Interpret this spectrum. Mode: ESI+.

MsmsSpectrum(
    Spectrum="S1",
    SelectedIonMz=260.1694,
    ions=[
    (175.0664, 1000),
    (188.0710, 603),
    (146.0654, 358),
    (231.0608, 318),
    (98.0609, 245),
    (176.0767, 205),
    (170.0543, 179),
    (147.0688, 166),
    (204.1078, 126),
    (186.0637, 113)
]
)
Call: Probably not a sample metabolite as such: calcium adduct ion, CaC15H26N+. A better scan would help confirm this. Retention time: 389 s.

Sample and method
Sample origin: Pseudomonas aeruginosa
Acquired on: microTOF LC
Strain: PA14
Extract: ethyl acetate/methanol
Genotype: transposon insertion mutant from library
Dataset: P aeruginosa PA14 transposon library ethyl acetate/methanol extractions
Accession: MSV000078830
